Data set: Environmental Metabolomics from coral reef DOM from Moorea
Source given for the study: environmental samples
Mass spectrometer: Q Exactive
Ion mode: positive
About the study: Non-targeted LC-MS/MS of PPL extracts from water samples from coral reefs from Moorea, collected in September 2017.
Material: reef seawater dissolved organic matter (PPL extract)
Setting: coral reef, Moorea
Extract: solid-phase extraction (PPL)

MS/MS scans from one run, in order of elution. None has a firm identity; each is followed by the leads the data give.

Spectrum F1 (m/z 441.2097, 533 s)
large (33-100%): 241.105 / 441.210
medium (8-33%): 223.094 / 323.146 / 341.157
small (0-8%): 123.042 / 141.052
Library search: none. Formula: undetermined.

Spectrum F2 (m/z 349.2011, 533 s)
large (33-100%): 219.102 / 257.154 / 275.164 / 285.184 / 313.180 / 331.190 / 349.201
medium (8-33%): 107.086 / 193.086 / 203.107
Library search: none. Formula: undetermined. Low-mass fragments fit 107.086 C8H11+.

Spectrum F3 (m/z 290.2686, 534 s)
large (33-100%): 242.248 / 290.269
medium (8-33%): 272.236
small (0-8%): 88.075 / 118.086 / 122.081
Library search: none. Formula: undetermined. Low-mass fragments fit 122.081 C4H12NO3+, 118.086 C5H12NO2+.

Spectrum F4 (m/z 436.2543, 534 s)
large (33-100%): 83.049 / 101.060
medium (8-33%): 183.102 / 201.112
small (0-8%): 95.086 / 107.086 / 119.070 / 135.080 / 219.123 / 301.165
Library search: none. Formula: undetermined. Low-mass fragments fit 135.080 C9H11O+, 101.060 C5H9O2+, 83.049 C5H7O+.

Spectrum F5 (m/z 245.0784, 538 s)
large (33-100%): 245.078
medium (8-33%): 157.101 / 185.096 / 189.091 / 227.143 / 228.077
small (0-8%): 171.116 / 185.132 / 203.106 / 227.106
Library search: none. Formula: undetermined.

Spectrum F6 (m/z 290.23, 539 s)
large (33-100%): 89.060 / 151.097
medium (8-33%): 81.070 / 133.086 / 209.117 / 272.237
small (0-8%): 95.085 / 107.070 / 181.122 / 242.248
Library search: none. Formula: undetermined. Low-mass fragments fit 89.060 C4H9O2+, 81.070 C6H9+. Possible markers: 89.060 (polyethylene glycol unit).

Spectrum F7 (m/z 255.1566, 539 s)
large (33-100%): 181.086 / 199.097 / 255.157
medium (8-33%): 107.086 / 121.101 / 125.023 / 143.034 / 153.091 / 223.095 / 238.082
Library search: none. Formula: undetermined.

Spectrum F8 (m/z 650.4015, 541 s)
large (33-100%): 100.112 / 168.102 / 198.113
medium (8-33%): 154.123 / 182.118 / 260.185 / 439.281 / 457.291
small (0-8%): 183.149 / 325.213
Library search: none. Formula: undetermined. Low-mass fragments fit 154.123 C9H16NO+, 100.112 C6H14N+.

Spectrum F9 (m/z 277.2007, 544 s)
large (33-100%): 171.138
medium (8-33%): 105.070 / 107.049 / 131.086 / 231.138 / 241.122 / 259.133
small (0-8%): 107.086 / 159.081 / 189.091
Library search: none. Formula: undetermined. Low-mass fragments fit 171.138 C10H19O2+.

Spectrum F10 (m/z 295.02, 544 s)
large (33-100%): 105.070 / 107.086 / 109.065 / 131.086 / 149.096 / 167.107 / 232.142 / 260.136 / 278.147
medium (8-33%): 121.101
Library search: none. Formula: undetermined. Low-mass fragments fit 109.065 C7H9O+.

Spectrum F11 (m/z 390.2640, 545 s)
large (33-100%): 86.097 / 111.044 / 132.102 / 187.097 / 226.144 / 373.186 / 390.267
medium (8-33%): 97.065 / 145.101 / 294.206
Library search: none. Formula: undetermined. Low-mass fragments fit 132.102 C6H14NO2+, 111.044 C6H7O2+, 86.097 C5H12N+. Possible markers: 86.097 (leucine or isoleucine immonium).

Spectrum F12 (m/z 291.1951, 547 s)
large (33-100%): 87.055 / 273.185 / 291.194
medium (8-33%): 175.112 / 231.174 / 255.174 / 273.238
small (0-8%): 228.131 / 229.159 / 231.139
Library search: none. Formula: undetermined. Low-mass fragments fit 87.055 C3H7N2O+.

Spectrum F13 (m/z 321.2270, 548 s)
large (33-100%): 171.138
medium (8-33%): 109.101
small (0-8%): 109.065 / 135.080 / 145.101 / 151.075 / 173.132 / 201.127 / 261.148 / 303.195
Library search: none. Formula: undetermined. Low-mass fragments fit 171.138 C10H19O2+, 109.101 C8H13+.

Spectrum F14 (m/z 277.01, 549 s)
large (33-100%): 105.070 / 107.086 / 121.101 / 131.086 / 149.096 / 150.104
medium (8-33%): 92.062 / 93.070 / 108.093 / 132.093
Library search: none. Formula: undetermined. Low-mass fragments fit 93.070 C7H9+.

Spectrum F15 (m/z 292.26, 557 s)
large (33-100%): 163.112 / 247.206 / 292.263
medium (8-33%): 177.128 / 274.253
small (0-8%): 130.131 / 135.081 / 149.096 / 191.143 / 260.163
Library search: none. Formula: undetermined.

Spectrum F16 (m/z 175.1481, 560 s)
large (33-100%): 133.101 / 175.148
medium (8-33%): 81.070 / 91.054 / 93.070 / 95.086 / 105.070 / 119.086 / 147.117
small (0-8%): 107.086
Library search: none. Formula: undetermined. Low-mass fragments fit 147.117 C11H15+, 133.101 C10H13+, 119.086 C9H11+.

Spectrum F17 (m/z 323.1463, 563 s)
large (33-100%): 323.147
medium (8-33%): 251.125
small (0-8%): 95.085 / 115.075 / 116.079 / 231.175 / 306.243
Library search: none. Formula: undetermined. Low-mass fragments fit 115.075 C6H11O2+.

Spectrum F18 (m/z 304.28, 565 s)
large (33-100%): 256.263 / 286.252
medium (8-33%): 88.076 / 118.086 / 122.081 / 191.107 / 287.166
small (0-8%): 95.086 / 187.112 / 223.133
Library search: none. Formula: undetermined. Low-mass fragments fit 88.076 C4H10NO+.

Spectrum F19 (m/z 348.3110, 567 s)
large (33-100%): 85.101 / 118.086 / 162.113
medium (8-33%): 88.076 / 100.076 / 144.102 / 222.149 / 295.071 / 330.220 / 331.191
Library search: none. Formula: undetermined. Low-mass fragments fit 162.113 C7H16NO3+, 118.086 C5H12NO2+, 85.101 C6H13+.

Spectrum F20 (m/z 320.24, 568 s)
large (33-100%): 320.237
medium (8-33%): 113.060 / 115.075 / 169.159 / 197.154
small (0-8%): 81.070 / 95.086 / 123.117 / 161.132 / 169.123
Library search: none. Formula: undetermined. Low-mass fragments fit 161.132 C12H17+, 115.075 C6H11O2+, 113.060 C6H9O2+.

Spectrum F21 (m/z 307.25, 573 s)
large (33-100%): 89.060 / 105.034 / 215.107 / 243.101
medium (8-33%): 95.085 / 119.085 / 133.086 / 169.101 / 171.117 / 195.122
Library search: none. Formula: undetermined. Low-mass fragments fit 95.085 C7H11+, 89.060 C4H9O2+. Possible markers: 89.060 (polyethylene glycol unit).

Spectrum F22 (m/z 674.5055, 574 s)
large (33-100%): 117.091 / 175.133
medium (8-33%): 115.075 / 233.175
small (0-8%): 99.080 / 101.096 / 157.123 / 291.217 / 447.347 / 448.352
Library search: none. Formula: undetermined. Low-mass fragments fit 117.091 C6H13O2+, 115.075 C6H11O2+, 99.080 C6H11O+.

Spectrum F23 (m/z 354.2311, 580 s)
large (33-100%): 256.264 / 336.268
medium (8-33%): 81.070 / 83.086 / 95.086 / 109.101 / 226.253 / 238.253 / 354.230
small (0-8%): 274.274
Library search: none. Formula: undetermined. Low-mass fragments fit 109.101 C8H13+, 95.086 C7H11+, 81.070 C6H9+.

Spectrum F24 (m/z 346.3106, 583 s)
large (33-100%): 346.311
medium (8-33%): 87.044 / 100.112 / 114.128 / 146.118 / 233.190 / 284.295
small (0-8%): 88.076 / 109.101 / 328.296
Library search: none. Formula: undetermined. Low-mass fragments fit 146.118 C7H16NO2+, 114.128 C7H16N+, 100.112 C6H14N+.

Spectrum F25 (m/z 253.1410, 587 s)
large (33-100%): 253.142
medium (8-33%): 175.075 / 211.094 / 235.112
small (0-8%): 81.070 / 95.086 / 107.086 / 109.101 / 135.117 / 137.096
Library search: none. Formula: undetermined. Low-mass fragments fit 109.101 C8H13+, 95.086 C7H11+, 81.070 C6H9+.

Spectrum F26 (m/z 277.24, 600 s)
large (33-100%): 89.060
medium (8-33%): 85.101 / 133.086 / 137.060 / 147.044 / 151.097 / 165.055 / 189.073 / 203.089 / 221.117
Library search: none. Formula: undetermined. Low-mass fragments fit 85.101 C6H13+.

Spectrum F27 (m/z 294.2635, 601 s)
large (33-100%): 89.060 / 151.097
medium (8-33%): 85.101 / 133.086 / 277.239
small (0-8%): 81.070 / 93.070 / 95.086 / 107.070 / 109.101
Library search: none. Formula: undetermined. Low-mass fragments fit 151.097 C6H15O4+, 89.060 C4H9O2+, 85.101 C6H13+. Possible markers: 89.060 (polyethylene glycol unit).

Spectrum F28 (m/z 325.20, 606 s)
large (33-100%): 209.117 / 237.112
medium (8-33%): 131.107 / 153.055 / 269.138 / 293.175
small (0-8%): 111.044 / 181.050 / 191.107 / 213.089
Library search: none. Formula: undetermined. Low-mass fragments fit 153.055 C8H9O3+, 131.107 C7H15O2+.

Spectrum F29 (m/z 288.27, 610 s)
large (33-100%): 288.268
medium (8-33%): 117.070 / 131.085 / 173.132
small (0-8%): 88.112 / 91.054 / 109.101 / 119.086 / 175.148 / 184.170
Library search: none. Formula: undetermined. Low-mass fragments fit 173.132 C13H17+, 131.085 C10H11+, 117.070 C9H9+.

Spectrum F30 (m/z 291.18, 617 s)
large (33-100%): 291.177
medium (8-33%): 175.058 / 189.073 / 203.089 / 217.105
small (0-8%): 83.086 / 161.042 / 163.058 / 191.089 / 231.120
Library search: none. Formula: undetermined. Low-mass fragments fit 83.086 C6H11+.

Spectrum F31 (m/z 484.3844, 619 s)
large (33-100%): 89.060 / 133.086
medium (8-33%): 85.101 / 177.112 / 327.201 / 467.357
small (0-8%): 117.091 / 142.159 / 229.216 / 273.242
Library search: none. Formula: undetermined. Low-mass fragments fit 133.086 C6H13O3+, 89.060 C4H9O2+, 85.101 C6H13+. Possible markers: 133.086 (polyethylene glycol unit), 89.060 (polyethylene glycol unit).

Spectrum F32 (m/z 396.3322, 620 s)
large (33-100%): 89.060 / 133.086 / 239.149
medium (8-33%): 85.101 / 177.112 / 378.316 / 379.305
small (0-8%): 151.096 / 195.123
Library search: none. Formula: undetermined. Low-mass fragments fit 133.086 C6H13O3+, 89.060 C4H9O2+, 85.101 C6H13+. Possible markers: 133.086 (polyethylene glycol unit), 89.060 (polyethylene glycol unit).

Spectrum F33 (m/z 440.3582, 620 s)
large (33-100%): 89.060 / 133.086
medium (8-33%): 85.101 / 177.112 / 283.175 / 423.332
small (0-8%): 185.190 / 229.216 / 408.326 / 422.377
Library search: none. Formula: undetermined. Low-mass fragments fit 133.086 C6H13O3+, 89.060 C4H9O2+, 85.101 C6H13+. Possible markers: 133.086 (polyethylene glycol unit), 89.060 (polyethylene glycol unit).

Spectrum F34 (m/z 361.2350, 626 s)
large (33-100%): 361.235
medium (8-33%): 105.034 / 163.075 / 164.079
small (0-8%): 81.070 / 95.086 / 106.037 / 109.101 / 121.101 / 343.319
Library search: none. Formula: undetermined. Low-mass fragments fit 109.101 C8H13+, 95.086 C7H11+, 81.070 C6H9+.
